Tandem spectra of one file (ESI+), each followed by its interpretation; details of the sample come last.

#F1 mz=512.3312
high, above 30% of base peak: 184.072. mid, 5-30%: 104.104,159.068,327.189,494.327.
Main product ions: 494.327 C24H49NO7P+, 184.072 C5H15NO4P+. Best ion formula, uncertain: C24H51NO8P+. Likely class: Glycerophospholipids. It comes off at 3.3 min.
Ranked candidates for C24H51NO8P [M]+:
- CCCCCCCCCCCCCCCC(=O)OCC(COP(=O)(O)OCC[N+](C)(C)C)OO, p=0.10
- other, p=0.90

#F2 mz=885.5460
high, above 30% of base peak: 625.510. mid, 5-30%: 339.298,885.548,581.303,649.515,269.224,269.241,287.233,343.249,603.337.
Fragments: 581.303 C27H50O11P+, 343.249 C19H35O5+, 269.224 C20H29+. Ion C47H82O13P+, likely [M+H]+ of C47H81O13P; structure open. It comes off at 3.3 min.

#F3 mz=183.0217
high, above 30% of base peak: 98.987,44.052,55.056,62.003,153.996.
Reads as inorganic or metal-containing ion. This scan alone may not settle the call. It comes off at 3.3 min.

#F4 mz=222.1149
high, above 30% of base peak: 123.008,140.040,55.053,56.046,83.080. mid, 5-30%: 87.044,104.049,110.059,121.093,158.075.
Fragment formulas: 87.044 C4H7O2+, 55.053 C4H7+. Best ion formula, uncertain: C9H20NO3S+. It comes off at 3.3 min.

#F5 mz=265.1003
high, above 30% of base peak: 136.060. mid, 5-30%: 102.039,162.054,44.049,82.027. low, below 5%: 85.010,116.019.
Precursor loses C5H7NO3 to 136.060. By mass alone: 44.049 C2H6N+. No confident formula. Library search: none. It comes off at 3.3 min.

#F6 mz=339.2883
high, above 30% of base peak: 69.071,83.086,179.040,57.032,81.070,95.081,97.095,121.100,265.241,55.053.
Fragments: 121.100 C9H13+, 83.086 C6H11+, 81.070 C6H9+, 69.071 C5H9+, 55.053 C4H7+. Best ion formula, uncertain: C21H39O3+. Much of the strong signal is not assigned to this ion. It comes off at 3.3 min.

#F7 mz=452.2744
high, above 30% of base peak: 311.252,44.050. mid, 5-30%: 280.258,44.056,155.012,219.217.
A weak lead: LPE 16:1, C21H42NO7P, [M+H]+. It comes off at 3.3 min.

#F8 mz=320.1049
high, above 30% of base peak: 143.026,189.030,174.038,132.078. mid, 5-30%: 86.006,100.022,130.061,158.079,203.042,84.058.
Assigned ions: 189.030 C9H5N2O3+, 143.026 C5H7N2OS+. Ion C15H18N3O3S+, likely [M+H]+ of C15H17N3O3S; structure open. It comes off at 3.3 min.
Ranked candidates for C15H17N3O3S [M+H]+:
- O=C(O)CNC(=O)C1CSC(Cc2c[nH]c3ccccc23)N1 (in silico), p=0.22
- other, p=0.78

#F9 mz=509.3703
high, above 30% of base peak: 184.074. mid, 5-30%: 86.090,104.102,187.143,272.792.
Likely the lipid SM 20:0;O2 (C25H53N2O6P, [M+H]+). It comes off at 3.3 min.

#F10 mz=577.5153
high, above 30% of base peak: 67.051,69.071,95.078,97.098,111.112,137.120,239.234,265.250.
The ion is C37H69O4+. This scan alone may not settle the call. It comes off at 3.3 min.

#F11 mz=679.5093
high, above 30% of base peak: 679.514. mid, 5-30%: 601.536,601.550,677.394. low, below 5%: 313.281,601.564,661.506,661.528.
Reads as inorganic or metal-containing ion. It comes off at 3.3 min.

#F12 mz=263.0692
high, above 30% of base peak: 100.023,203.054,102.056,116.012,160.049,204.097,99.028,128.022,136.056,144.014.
The ion is C9H15N2O5S+. This scan alone may not settle the call. It comes off at 3.3 min.

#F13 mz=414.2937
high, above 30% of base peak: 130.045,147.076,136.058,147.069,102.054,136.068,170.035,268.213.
Ion C21H40N3O5+, likely [M+H]+ of C21H39N3O5; structure open. Likely class: Carboxylic acids and derivatives. This scan alone may not settle the call. It comes off at 3.3 min.
Ranked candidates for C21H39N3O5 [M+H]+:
- CCCCCCCCCCCCCC(=O)NC(CCC(N)=O)C(=O)NCC(=O)O (in silico), p=0.07
- CCCCCCCCCCCCCC(=O)NCC(=O)NC(CCC(N)=O)C(=O)O (in silico), p=0.07
- other, p=0.86

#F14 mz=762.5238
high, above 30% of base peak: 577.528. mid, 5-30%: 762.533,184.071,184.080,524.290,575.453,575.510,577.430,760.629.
Assigned ions: 577.528 C34H74O4P+, 184.080 C5H14NO6+. Best ion formula, uncertain: C40H77NO10P+. It comes off at 3.3 min.

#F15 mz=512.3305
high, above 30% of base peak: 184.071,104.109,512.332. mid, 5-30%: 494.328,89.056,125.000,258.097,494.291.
The ion is C24H51NO8P+. This scan alone may not settle the call. It comes off at 3.4 min.

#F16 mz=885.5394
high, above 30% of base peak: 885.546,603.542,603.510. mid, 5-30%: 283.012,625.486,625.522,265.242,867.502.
Ion C47H82O13P+, likely [M+H]+ of C47H81O13P; structure open. This scan alone may not settle the call. It comes off at 3.4 min.

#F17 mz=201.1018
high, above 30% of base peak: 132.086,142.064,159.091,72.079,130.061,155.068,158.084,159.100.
Precursor loses C2H2O to 159.091. Fragment formulas: 159.091 C10H11N2+, 142.064 C10H8N+. Best ion formula, uncertain: C12H13N2O+. Much of the strong signal is not assigned to this ion. It comes off at 3.4 min.

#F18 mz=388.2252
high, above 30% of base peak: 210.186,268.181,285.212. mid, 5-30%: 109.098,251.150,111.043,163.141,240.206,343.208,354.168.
Tentative formulas, best first: C18H34N3O4S+, score 0.61. If right, neutral C18H33N3O4S, [M+H]+. If C18H34N3O4S+: fragment formulas: 268.181 C17H22N3+, 210.186 C13H24NO+. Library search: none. It comes off at 3.4 min.

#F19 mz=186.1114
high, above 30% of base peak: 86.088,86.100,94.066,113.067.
The ion is C9H16NO3+. This scan alone may not settle the call. Much of the strong signal is not assigned to this ion. It comes off at 3.4 min.

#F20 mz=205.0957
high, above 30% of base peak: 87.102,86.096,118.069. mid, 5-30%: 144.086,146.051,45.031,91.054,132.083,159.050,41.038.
The ion is C11H13N2O2+. This scan alone may not settle the call. Much of the strong signal is not assigned to this ion. It comes off at 3.4 min.

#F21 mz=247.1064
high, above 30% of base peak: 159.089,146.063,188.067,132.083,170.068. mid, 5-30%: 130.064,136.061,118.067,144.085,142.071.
Best ion formula, uncertain: C13H15N2O3+. This ion alone may not settle the call. Much of the strong signal is not assigned to this ion. It comes off at 3.4 min.

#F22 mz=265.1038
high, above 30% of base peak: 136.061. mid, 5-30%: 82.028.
Precursor loses C5H7NO3 to 136.061. No confident formula. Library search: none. It comes off at 3.4 min.

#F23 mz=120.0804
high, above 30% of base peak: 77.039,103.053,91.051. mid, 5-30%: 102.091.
Precursor loses NH3 to 103.053. The ion is C8H10N+. This scan alone may not settle the call. It comes off at 3.4 min.

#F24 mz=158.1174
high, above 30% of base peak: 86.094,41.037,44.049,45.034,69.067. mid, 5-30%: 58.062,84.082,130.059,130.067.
Assigned ions: 84.082 C5H10N+, 45.034 C2H5O+, 44.049 C2H6N+, 41.037 C3H5+. The ion is C8H16NO2+. Much of the strong signal is not assigned to this ion. It comes off at 3.4 min.

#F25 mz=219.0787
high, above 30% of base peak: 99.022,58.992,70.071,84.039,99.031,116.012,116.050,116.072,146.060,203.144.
Ion C8H15N2O3S+, likely [M+H]+ of C8H14N2O3S; structure open. This scan alone may not settle the call. It comes off at 3.4 min.
Ranked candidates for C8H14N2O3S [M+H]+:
- CC1(C)NC(C(=O)NCC(=O)O)CS1 (in silico), p=0.10
- CCC1NC(C(=O)NCC(=O)O)CS1 (in silico), p=0.06
- C=CCSCC(N)C(=O)NCC(=O)O (in silico), p=0.03
- other, p=0.81

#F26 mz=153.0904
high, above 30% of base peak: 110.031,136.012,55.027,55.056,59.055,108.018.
Best ion formula, uncertain: C9H13O2+. This ion alone may not settle the call. Much of the strong signal is not assigned to this ion. The spectrum may be mixed. It comes off at 3.4 min.

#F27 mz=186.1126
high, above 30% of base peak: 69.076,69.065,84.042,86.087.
The ion is C9H16NO3+. This scan alone may not settle the call. Much of the strong signal is not assigned to this ion. It comes off at 3.4 min.

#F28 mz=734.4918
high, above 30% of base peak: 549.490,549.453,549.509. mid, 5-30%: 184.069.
Fragments: 549.490 C35H65O4+, 549.453 C34H61O5+. Ion C38H73NO10P+, likely [M+H]+ of C38H72NO10P; structure open. It comes off at 3.4 min.

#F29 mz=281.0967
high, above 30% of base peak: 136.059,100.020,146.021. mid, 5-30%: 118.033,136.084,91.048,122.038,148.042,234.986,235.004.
The ion is C13H17N2O3S+. This scan alone may not settle the call. Much of the strong signal is not assigned to this ion. It comes off at 3.4 min.

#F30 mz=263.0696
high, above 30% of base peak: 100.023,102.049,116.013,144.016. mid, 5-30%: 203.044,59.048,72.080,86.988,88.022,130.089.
The ion is C9H15N2O5S+. This scan alone may not settle the call. It comes off at 3.4 min.

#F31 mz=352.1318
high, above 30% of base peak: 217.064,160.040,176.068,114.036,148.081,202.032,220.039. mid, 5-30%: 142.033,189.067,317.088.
Main product ions: 217.064 C8H13N2O3S+, 160.040 C9H6NO2+. The ion is C16H22N3O4S+. It comes off at 3.5 min.
Ranked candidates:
- Penicillin G, CC1(C)SC2C(NC(=O)Cc3ccccc3)C(=O)N2C1C(=O)O as [M+NH4]+, p=0.24
- Epicillin, CC1(C)SC2C(NC(=O)C(N)C3=CCC=CC3)C(=O)N2C1C(=O)O as [M+H]+, p=0.10
- CC(C)(S)C1C(=O)OC2C(NC(=O)Cc3ccccc3)C(=O)N21 as [M+NH4]+, p=0.04
- other, p=0.62

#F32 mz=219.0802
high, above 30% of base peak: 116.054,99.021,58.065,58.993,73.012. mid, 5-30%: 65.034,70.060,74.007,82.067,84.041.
Ion C8H15N2O3S+, likely [M+H]+ of C8H14N2O3S; structure open. Likely class: Carboxylic acids and derivatives. This scan alone may not settle the call. It comes off at 3.5 min.
Ranked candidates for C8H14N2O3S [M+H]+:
- CC1(C)NC(C(=O)NCC(=O)O)CS1 (in silico), p=0.10
- CCC1NC(C(=O)NCC(=O)O)CS1 (in silico), p=0.06
- C=CCSCC(N)C(=O)NCC(=O)O (in silico), p=0.03
- other, p=0.81

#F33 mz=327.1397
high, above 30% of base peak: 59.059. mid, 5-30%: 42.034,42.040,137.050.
By mass alone: 59.059 C2H7N2+, 42.034 C2H4N+. No confident formula. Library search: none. It comes off at 3.5 min.

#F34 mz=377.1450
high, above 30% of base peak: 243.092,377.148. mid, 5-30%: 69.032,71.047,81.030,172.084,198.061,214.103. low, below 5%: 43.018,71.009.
The ion is C17H21N4O6+. Much of the strong signal is not assigned to this ion. It comes off at 3.5 min.

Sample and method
Source: Homo sapiens
Acquired on: ABI Sciex 6600 TripleTOF
Genotype: circLARP2 knockout
Material: Cultured cells
Strain: PLC/PRF/5 (PLC) hepatocellular carcinoma cell line
Sample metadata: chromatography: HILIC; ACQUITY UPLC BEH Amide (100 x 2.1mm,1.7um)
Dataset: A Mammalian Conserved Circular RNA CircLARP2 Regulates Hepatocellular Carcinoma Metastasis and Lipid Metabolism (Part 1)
